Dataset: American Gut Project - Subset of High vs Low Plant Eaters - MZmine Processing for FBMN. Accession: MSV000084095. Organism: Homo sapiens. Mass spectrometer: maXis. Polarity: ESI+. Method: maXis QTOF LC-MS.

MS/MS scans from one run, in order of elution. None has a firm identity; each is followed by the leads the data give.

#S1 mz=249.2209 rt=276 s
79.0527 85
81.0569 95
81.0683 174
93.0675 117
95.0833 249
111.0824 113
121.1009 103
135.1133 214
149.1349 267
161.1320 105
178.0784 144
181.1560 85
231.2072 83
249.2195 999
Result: Composition C17H29O+; not identified further. Much of the strong signal is not assigned to this ion.

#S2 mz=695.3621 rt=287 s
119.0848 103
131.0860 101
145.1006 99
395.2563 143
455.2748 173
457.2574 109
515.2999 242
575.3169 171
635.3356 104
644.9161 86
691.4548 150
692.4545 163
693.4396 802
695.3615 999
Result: Ion formula probably C36H55O13+.

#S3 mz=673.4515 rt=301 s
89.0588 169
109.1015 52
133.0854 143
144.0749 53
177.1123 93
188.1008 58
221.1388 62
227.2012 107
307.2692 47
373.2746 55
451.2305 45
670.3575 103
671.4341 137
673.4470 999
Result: Ion formula probably C34H66NaO11+. This spectrum alone may not be enough to confirm it.

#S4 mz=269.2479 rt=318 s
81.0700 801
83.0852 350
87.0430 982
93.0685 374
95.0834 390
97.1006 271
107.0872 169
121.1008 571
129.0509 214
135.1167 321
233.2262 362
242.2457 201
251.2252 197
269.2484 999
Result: Losses from the precursor: 2 H2O to 233.2262. Tentative formulas, best first: C17H33O2+ 0.80. Top candidate: [M+H]+ of C17H32O2. If C17H33O2+: fragments: 233.2262 C17H29+, 135.1167 C10H15+, 121.1008 C9H13+, 97.1006 C7H13+, 93.0685 C7H9+, 87.0430 C4H7O2+, 83.0852 C6H11+, 81.0700 C6H9+. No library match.

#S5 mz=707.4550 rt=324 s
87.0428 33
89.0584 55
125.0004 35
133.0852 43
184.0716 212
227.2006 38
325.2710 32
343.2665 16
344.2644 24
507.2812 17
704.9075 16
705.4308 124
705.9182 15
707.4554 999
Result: By mass alone: 89.0584 C4H9O2+, 87.0428 C4H7O2+. No confident formula. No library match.

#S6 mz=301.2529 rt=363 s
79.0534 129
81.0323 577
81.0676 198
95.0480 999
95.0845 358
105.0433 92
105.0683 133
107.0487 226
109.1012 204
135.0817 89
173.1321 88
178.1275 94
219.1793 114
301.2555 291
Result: Ion formula probably C21H33O+. This scan alone may not settle the call. Estimated probability 0.87.
Peak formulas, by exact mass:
  m/z 79.0534 C6H7+
  m/z 81.0323 C5H5O+
  m/z 95.0480 C6H7O+
  m/z 95.0845 C7H11+
  m/z 105.0683 C8H9+ (loss of C13H24O)
  m/z 107.0487 C7H7O+ (loss of C14H26)
  m/z 109.1012 C8H13+ (loss of C13H20O)
  m/z 173.1321 C13H17+ (loss of C8H16O)

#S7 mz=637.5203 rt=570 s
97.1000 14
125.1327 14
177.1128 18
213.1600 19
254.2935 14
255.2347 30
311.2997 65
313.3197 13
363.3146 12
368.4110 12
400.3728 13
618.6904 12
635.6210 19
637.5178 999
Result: By mass alone: 125.1327 C9H17+, 97.1000 C7H13+. No confident formula. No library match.

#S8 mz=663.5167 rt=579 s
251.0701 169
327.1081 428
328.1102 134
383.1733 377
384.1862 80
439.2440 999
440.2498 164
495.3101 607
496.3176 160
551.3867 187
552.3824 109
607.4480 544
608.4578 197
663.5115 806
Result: Losses from the precursor: C4H8 to 607.4480. No confident formula. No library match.

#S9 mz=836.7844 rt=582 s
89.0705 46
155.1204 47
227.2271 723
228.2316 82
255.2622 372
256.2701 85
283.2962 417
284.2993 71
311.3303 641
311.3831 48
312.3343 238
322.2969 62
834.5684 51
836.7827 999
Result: By mass alone: 89.0705 C3H9N2O+. No confident formula. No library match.

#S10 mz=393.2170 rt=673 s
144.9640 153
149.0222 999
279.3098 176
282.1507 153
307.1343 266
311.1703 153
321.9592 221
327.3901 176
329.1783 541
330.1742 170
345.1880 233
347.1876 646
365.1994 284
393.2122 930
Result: Ion formula probably C24H29N2O3+.

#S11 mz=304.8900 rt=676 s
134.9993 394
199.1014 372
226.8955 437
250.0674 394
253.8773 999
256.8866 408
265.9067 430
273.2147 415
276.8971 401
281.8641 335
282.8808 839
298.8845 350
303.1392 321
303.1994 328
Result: Losses from the precursor: CH4S to 256.8866. No confident formula. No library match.

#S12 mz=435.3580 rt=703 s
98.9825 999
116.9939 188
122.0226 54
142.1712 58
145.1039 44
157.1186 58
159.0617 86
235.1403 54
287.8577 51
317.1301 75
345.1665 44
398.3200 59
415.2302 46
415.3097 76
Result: Ion formula probably C24H52O4P+. Much of the strong signal is not assigned to this ion.

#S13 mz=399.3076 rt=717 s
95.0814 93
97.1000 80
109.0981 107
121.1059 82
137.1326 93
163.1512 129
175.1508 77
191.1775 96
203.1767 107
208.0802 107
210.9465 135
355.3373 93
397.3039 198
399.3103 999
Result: By mass alone: 137.1326 C10H17+, 97.1000 C7H13+. No confident formula. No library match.

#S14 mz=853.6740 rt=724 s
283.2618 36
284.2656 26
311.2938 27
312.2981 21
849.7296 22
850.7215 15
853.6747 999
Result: Ion formula probably C48H94NaO10+. Another ion of the same compound would help confirm this.
